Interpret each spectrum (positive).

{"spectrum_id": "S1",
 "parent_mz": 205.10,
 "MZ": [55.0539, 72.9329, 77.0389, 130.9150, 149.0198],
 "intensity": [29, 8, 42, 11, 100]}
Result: Likely inorganic or metal-containing ion. This scan alone may not settle the call. Confidence 0.78. Eluted at 693 s.

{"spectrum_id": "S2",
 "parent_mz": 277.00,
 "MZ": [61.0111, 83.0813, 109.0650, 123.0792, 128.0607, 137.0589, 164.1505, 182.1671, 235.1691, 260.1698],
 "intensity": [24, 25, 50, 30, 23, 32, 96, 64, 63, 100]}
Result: Likely inorganic or metal-containing ion. This scan alone may not settle the call. Confidence 0.78. Eluted at 693 s.

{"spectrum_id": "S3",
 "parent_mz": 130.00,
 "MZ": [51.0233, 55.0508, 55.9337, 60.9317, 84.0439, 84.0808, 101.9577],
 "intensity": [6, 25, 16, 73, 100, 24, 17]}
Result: Likely inorganic or metal-containing ion. This scan alone may not settle the call. Confidence 0.78. Eluted at 693 s.

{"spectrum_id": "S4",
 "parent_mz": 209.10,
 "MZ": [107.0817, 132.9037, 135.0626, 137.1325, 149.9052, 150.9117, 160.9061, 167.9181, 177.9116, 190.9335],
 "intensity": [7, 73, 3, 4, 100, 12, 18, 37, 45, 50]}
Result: Likely inorganic or metal-containing ion. Confidence 0.80. Eluted at 694 s.

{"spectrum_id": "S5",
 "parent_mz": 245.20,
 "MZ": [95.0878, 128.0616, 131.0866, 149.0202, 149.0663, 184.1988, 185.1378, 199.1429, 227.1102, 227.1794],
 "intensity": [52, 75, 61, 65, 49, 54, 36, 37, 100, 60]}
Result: Likely inorganic or metal-containing ion. This scan alone may not settle the call. Confidence 0.78. Eluted at 694 s.

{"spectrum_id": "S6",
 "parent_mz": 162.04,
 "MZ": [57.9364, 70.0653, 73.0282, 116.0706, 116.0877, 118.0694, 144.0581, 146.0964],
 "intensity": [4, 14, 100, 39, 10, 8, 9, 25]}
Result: By mass alone: 73.0282 C3H5O2+. Eluted at 694 s.

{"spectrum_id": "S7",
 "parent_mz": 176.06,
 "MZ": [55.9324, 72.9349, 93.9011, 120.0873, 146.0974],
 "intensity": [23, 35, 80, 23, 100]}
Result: Likely inorganic or metal-containing ion. This scan alone may not settle the call. Confidence 0.78. Eluted at 694 s.

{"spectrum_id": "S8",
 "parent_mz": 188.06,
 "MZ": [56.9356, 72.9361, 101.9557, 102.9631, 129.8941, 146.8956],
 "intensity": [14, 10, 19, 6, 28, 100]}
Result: Likely inorganic or metal-containing ion. Confidence 0.80. Eluted at 695 s.

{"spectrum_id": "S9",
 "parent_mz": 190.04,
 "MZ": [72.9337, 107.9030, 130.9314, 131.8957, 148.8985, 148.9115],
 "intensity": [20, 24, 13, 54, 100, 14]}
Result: Likely inorganic or metal-containing ion. Confidence 0.80. Eluted at 695 s.

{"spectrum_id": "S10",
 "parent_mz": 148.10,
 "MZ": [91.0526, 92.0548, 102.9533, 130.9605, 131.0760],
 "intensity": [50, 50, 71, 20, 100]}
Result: Likely inorganic or metal-containing ion. This scan alone may not settle the call. Confidence 0.78. Eluted at 695 s.

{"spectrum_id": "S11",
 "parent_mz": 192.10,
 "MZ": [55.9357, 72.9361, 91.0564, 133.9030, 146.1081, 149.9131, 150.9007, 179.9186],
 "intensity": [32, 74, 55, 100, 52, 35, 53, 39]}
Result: Likely inorganic or metal-containing ion. This scan alone may not settle the call. Confidence 0.78. Eluted at 695 s.

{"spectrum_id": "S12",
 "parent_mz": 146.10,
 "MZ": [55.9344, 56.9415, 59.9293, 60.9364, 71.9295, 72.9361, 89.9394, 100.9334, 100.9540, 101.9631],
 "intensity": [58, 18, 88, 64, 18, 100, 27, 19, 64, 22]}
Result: Likely inorganic or metal-containing ion. Confidence 0.80. Eluted at 695 s.

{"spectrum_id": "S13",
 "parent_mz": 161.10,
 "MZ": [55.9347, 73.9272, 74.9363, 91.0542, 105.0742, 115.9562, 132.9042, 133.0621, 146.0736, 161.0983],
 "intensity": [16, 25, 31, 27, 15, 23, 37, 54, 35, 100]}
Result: Likely inorganic or metal-containing ion. This scan alone may not settle the call. Confidence 0.78. Eluted at 695 s.

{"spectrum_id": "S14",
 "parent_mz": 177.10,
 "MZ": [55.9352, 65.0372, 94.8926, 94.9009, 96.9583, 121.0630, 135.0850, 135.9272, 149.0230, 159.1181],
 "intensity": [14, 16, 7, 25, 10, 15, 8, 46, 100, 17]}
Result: Likely inorganic or metal-containing ion. This scan alone may not settle the call. Confidence 0.78. Eluted at 696 s.

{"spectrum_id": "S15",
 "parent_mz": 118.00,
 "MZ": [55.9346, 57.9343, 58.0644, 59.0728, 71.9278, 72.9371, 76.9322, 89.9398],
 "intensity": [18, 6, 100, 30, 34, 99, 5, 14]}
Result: Likely inorganic or metal-containing ion. Confidence 0.80. Eluted at 696 s.

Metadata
Organism: Mus musculus
Instrument: ABI Sciex 5600 TripleTOF
Material: serum
Genotype: Ahr heterozygous (Ahr+/-)
Treatment: none (chow diet)
Sample: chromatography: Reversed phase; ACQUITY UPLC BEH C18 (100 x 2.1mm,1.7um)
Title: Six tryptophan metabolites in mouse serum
